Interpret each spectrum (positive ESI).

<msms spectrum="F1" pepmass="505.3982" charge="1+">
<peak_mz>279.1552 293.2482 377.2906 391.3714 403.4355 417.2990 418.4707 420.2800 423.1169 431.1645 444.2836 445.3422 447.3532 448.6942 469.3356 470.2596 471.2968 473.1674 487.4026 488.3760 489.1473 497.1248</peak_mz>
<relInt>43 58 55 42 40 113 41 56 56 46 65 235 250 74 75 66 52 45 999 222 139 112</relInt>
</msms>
Tentative composition C30H53N2O4+. A better scan would help confirm this. Some main peaks are unassigned, so the spectrum may be mixed. tR 4870 s.

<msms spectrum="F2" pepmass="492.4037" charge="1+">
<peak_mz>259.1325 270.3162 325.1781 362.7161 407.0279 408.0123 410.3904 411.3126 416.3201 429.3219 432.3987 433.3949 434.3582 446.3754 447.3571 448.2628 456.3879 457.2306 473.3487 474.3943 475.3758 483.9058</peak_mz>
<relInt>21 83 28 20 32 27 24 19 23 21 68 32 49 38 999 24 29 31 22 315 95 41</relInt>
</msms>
Tentative composition C30H54NO4+. Some main peaks are unassigned, so the spectrum may be mixed. tR 4871 s.

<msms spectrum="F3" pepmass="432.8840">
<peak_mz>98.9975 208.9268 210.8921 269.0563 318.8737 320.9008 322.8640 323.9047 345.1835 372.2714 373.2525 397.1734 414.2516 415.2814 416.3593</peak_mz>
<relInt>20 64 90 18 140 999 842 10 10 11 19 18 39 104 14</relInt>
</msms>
Likely inorganic or metal-containing ion. A better scan would help confirm this. (p = 0.78). tR 4873 s.

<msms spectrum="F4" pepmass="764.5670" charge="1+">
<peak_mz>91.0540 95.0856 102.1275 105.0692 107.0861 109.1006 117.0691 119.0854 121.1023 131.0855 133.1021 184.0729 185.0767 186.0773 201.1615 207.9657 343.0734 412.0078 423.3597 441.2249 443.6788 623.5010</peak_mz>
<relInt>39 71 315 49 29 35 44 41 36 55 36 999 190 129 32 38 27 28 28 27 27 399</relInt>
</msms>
Low-mass fragments fit 131.0855 C10H11+, 102.1275 C6H16N+, 95.0856 C7H11+. No confident formula. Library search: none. tR 4873 s.

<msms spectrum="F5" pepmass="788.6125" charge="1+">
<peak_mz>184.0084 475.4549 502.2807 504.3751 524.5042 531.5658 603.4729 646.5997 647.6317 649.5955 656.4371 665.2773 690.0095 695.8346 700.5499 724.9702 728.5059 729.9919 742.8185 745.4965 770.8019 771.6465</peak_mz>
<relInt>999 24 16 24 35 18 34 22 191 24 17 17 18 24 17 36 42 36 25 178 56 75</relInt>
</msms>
Tentative composition C44H87NO8P+. tR 4876 s.

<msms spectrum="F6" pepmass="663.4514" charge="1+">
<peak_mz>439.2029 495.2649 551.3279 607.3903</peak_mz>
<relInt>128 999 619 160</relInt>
<ion>"C26H32O4P+" "C30H40O4P+" "C34H48O4P+" "C38H56O4P+"</ion>
</msms>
Likely Tris(2,4-di-tert-butylphenyl)phosphate, CC(C)(C)c1ccc(OP(=O)(Oc2ccc(C(C)(C)C)cc2C(C)(C)C)Oc2ccc(C(C)(C)C)cc2C(C)(C)C)c(C(C)(C)C)c1 (C42H63O4P, [M+H]+). (p = 0.80). tR 4879 s.
Possible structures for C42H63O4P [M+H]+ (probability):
- Tris(2,4-di-tert-butylphenyl)phosphate, CC(C)(C)c1ccc(OP(=O)(Oc2ccc(C(C)(C)C)cc2C(C)(C)C)Oc2ccc(C(C)(C)C)cc2C(C)(C)C)c(C(C)(C)C)c1 (0.80)
- tris(3,5-ditert-butylphenyl) phosphate, CC(C)(C)c1cc(OP(=O)(Oc2cc(C(C)(C)C)cc(C(C)(C)C)c2)Oc2cc(C(C)(C)C)cc(C(C)(C)C)c2)cc(C(C)(C)C)c1 (0.04)
- not listed (0.16)

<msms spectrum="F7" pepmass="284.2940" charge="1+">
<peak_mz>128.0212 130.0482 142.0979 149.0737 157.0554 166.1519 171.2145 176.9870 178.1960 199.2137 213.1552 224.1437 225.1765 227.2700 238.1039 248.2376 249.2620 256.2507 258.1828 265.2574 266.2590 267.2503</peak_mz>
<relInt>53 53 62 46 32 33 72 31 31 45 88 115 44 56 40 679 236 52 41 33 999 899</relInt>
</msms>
Tentative composition C18H38NO+. tR 4881 s.

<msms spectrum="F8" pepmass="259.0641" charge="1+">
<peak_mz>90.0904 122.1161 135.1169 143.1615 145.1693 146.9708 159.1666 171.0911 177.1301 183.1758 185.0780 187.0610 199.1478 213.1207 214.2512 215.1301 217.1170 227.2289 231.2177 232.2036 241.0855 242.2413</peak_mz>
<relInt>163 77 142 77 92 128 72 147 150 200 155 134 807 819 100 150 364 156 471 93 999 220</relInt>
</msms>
Low-mass fragments fit 171.0911 C11H11N2+, 135.1169 C10H15+. No confident formula. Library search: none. tR 4882 s.

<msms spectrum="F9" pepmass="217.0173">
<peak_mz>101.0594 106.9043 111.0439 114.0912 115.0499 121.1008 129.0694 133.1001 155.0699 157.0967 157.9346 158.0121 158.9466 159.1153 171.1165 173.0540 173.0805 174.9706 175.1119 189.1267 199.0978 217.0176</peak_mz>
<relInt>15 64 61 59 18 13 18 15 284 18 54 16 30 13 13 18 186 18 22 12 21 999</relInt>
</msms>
Low-mass fragments fit 111.0439 C6H7O2+. No confident formula. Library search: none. tR 4882 s.

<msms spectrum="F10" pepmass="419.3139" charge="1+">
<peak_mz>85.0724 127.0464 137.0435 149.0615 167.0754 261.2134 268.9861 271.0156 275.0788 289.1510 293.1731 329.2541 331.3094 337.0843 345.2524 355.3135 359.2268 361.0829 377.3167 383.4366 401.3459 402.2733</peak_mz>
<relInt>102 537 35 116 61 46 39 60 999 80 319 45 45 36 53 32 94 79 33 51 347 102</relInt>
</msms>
Tentative composition C26H43O4+. A better scan would help confirm this. Some main peaks are unassigned, so the spectrum may be mixed. tR 4885 s.

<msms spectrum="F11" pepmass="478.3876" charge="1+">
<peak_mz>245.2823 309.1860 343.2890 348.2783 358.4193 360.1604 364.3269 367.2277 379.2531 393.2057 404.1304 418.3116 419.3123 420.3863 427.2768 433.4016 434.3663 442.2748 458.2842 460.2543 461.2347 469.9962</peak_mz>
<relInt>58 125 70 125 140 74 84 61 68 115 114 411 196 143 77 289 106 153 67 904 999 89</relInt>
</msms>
Tentative composition C29H52NO4+. A better scan would help confirm this. tR 4887 s.

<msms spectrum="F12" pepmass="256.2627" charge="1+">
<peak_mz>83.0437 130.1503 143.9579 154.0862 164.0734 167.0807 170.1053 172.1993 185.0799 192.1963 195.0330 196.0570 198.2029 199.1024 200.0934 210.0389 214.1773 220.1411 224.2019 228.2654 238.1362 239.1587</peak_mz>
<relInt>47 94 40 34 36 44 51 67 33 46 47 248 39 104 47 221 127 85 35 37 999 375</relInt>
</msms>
Tentative composition C16H34NO+. Some main peaks are unassigned, so the spectrum may be mixed. tR 4889 s.

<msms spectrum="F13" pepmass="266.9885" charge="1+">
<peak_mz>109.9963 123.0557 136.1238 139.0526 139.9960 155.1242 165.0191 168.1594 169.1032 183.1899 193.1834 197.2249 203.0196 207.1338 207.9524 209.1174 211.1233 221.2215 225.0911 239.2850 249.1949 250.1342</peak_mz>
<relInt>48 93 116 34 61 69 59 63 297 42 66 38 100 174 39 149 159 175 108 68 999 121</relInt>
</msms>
Likely inorganic or metal-containing ion. A better scan would help confirm this. (p = 0.78). tR 4890 s.

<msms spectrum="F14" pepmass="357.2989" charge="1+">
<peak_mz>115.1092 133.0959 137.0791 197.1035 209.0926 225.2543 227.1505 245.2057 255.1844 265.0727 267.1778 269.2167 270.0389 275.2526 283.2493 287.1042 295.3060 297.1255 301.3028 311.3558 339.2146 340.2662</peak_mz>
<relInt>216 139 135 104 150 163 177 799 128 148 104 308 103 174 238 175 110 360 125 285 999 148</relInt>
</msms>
Tentative composition C21H41O4+. A better scan would help confirm this. Some main peaks are unassigned, so the spectrum may be mixed. tR 4892 s.

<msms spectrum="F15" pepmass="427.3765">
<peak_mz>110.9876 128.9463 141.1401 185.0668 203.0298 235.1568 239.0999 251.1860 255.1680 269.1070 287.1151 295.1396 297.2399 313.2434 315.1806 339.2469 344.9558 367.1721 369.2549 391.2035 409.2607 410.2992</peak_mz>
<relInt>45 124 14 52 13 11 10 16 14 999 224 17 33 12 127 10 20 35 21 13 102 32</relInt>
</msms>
The ion is C26H51O4+. A better scan would help confirm this. Some main peaks are unassigned, so the spectrum may be mixed. tR 4894 s.

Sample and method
Source: Mus musculus
Mass spectrometer: LTQ Orbitrap Velos
Study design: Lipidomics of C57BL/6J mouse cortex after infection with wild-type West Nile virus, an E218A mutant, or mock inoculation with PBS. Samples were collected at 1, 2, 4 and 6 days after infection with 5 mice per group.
Material: brain cortex
Strain: C57BL/6J
Treatment: mock (PBS)
Extract: MPLEx chloroform/methanol, lipid phase
Method: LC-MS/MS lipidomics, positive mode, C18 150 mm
Time: 1 days
Dataset: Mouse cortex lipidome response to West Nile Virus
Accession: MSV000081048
